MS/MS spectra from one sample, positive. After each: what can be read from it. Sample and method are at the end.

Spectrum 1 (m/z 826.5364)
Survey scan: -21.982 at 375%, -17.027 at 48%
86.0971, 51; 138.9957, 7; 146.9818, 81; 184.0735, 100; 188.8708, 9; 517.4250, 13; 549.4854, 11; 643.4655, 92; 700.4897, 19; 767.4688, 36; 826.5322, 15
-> Best ion formula, uncertain: C46H78NNaO8P+. Class: Glycerophospholipids. It comes off at 420 s. Energy setting: 25.
Peak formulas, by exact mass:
m/z 86.0971 C5H12N+
m/z 146.9818 C2H5NaO4P+
m/z 517.4250 C31H58NaO4+
m/z 700.4897 C45H67NO3P+
m/z 826.5322 precursor

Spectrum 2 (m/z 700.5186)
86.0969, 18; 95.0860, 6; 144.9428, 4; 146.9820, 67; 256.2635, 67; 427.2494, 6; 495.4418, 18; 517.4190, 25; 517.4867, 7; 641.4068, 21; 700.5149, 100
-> By mass alone: 95.0860 C7H11+, 86.0969 C5H12N+. Possible markers: 86.0969 (leucine or isoleucine immonium). The spectrum may be mixed. It comes off at 433 s. Energy setting: 25.

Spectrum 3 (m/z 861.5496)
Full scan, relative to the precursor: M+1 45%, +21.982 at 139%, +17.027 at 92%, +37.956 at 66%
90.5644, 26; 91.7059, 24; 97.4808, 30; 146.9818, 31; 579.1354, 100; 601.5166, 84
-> Best ion formula, uncertain: C45H82O13P+. Some main peaks are unassigned, so the spectrum may be mixed. It comes off at 446 s. Energy setting: 25.

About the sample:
Organism: Homo sapiens
Acquired on: Thermo Q Exactive Orbitrap
Run details: extract: methanol-chloroform lipid extraction; genotype: STBD1 knockdown (shSTBD1); strain: RCC4; medium: DMEM with 10% fetal bovine serum; material: renal cancer cells; method: positive ion mode
Project: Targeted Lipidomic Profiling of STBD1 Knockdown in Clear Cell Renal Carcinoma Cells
